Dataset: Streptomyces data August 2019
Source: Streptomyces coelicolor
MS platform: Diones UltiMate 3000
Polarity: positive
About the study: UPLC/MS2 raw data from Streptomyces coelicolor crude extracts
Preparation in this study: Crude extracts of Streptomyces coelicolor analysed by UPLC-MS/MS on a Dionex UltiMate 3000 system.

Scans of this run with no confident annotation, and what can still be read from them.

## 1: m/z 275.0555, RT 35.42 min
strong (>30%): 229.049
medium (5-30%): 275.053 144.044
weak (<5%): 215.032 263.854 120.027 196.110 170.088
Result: Tentative composition C14H11O6+.
Structure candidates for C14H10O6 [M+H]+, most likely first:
- Altertenuol, COc1cc(O)c2c(=O)oc3cc(O)c(O)cc3c2c1 (20%)
- not listed (80%)
Peak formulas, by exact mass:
- 229.049 C13H9O4+ loss of CH2O2
- 275.053 precursor

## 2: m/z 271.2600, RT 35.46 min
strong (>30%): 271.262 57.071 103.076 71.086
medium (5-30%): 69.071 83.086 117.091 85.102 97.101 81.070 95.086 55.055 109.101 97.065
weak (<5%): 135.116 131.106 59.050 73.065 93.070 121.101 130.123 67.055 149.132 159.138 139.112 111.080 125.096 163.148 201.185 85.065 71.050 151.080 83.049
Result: Fragments with one fitting formula: 71.086 C5H11+, 69.071 C5H9+, 67.055 C5H7+, 59.050 C3H7O+, 55.055 C4H7+.

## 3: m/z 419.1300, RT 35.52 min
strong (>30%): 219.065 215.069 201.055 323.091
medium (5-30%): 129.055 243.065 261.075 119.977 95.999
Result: Fragments with one fitting formula: 129.055 C6H9O3+. Ranked ion formulas (unconfirmed): C25H20FO5+ (score 0.13, explains 90%).

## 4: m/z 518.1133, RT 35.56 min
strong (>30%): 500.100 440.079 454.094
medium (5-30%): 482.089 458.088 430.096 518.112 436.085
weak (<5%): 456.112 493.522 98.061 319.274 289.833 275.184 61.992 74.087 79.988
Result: Tentative composition C24H24NO10S+.
Peak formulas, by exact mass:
- 430.096 C21H20NO7S+ loss of C3H4O3
- 436.085 C23H18NO6S+ loss of CH6O4
- 440.079 C22H18NO7S+ loss of C2H6O3
- 454.094 C23H20NO7S+ loss of CH2O2 + H2O
- 456.112 C23H22NO7S+ loss of CH2O3
- 458.088 C22H20NO8S+ loss of C2H4O2
- 482.089 C24H20NO8S+ loss of 2 H2O
- 500.100 C24H22NO9S+ loss of H2O
- 518.112 precursor

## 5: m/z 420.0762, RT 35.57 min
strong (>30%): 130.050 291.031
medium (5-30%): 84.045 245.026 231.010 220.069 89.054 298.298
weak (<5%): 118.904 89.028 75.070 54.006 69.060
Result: Mass differences fit C5H7NO3 to 291.031. Fragments with one fitting formula: 130.050 C5H8NO3+, 84.045 C4H6NO+. Often a marker: 84.045 (glutamate or glutamine fragment); isomers are possible. Ranked ion formulas (unconfirmed): C19H18NO8S+ (score 0.25, explains 67%).

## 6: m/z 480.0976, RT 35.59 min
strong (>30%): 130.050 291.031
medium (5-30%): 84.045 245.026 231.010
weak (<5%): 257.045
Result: Tentative composition C21H22NO10S+.
Peak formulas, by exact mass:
- 84.045 C4H6NO+
- 130.050 C5H8NO3+
- 231.010 C12H7O3S+
- 245.026 C13H9O3S+
- 291.031 C14H11O5S+

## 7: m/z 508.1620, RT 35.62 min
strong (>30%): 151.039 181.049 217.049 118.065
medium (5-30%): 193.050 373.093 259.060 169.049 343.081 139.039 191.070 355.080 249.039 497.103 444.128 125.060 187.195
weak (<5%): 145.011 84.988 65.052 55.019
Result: Tentative composition C27H26NO9+.
Peak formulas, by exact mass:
- 118.065 C8H8N+
- 125.060 C7H9O2+
- 139.039 C7H7O3+
- 151.039 C8H7O3+
- 169.049 C8H9O4+
- 181.049 C9H9O4+
- 191.070 C11H11O3+
- 193.050 C10H9O4+
- 217.049 C12H9O4+
- 249.039 C12H9O6+
- 259.060 C14H11O5+
- 343.081 C18H15O7+
- 355.080 C19H15O7+
- 444.128 C22H22NO9+ loss of C5H4

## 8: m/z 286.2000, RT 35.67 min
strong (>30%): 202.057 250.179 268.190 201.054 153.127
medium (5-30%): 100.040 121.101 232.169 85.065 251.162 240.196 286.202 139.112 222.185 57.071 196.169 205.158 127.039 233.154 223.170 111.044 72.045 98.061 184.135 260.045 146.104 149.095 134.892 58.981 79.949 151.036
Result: Ion formula C15H28NO4+; adduct and structure open.
Peak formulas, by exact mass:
- 57.071 C4H9+
- 72.045 C3H6NO+
- 85.065 C5H9O+
- 98.061 C5H8NO+
- 100.040 C4H6NO2+
- 111.044 C6H7O2+
- 121.101 C9H13+
- 127.039 C6H7O3+
- 139.112 C9H15O+
- 153.127 C10H17O+
- 196.169 C12H22NO+ loss of C3H6O3
- 205.158 C14H21O+ loss of CH7NO3
- 222.185 C14H24NO+ loss of CH2O2 + H2O
- 223.170 C14H23O2+ loss of CH5NO2
- 232.169 C15H22NO+ loss of 3 H2O
- 233.154 C15H21O2+ loss of 2 H2O + NH3
- 240.196 C14H26NO2+ loss of CH2O2
- 250.179 C15H24NO2+ loss of 2 H2O
- 268.190 C15H26NO3+ loss of H2O
- 286.202 precursor

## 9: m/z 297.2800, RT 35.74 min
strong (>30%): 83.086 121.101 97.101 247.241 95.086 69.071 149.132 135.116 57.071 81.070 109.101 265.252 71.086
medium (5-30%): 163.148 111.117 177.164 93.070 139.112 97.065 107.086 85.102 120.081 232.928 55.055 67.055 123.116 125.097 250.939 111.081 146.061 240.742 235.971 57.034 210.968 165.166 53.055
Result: Ranked ion formulas (unconfirmed): C19H37O2+ (score 0.64, explains 91%). Top candidate: [M+H]+ of C19H36O2. Under C19H37O2+: main product ions: 265.252 C18H33O+, 247.241 C18H31+, 163.148 C12H19+, 149.132 C11H17+, 139.112 C9H15O+, 135.116 C10H15+, 125.097 C8H13O+, 123.116 C9H15+, 121.101 C9H13+, 111.117 C8H15+, 111.081 C7H11O+, 109.101 C8H13+, 107.086 C8H11+, 97.101 C7H13+, 97.065 C6H9O+, 95.086 C7H11+, 93.070 C7H9+, 85.102 C6H13+, 83.086 C6H11+, 81.070 C6H9+, 71.086 C5H11+, 69.071 C5H9+, 67.055 C5H7+, 57.071 C4H9+, 57.034 C3H5O+, 55.055 C4H7+. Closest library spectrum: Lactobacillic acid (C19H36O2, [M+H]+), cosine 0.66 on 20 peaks; too weak to name it.

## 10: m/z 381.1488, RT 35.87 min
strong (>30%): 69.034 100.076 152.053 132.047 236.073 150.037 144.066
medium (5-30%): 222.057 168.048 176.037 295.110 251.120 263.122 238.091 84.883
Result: Fragments with one fitting formula: 144.066 C6H10NO3+, 100.076 C5H10NO+, 69.034 C4H5O+. Ranked ion formulas (unconfirmed): C18H25N2O5S+ (score 0.29, explains 94%).

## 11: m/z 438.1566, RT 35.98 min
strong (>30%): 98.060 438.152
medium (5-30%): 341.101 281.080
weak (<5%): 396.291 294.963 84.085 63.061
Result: Fragments with one fitting formula: 98.060 C5H8NO+. Ranked ion formulas (unconfirmed): C24H24NO7+ (score 0.21, explains 70%).

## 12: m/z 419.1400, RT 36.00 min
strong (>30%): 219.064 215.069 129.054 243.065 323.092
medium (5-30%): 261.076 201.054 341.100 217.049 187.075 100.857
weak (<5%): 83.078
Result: Ranked ion formulas (unconfirmed): C19H23N4O5S+ (score 0.08, explains 92%).

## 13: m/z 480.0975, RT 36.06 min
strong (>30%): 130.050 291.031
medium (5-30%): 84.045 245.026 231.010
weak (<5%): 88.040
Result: Tentative composition C21H22NO10S+.
Peak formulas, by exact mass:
- 84.045 C4H6NO+
- 130.050 C5H8NO3+
- 231.010 C12H7O3S+
- 245.026 C13H9O3S+
- 291.031 C14H11O5S+

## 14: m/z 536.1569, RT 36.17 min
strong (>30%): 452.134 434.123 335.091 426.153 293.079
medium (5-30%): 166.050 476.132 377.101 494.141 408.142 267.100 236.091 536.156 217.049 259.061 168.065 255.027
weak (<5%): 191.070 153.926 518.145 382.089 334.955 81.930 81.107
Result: Ranked ion formulas (unconfirmed): C28H26NO10+ (score 0.64, explains 98%). Under C28H26NO10+: assigned ions: 518.145 C28H24NO9+, 494.141 C26H24NO9+, 476.132 C26H22NO8+, 452.134 C24H22NO8+, 434.123 C24H20NO7+, 408.142 C23H22NO6+, 377.101 C22H17O6+, 335.091 C20H15O5+, 293.079 C18H13O4+, 267.100 C17H15O3+, 259.061 C14H11O5+, 236.091 C12H14NO4+, 217.049 C12H9O4+, 191.070 C11H11O3+, 168.065 C8H10NO3+, 166.050 C8H8NO3+.

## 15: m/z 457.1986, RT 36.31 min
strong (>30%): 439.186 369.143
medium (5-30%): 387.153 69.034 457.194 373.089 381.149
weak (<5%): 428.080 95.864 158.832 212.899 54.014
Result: Mass differences fit H2O to 439.186. Fragments with one fitting formula: 69.034 C4H5O+. Ranked ion formulas (unconfirmed): C24H29N2O7+ (score 0.34, explains 61%).
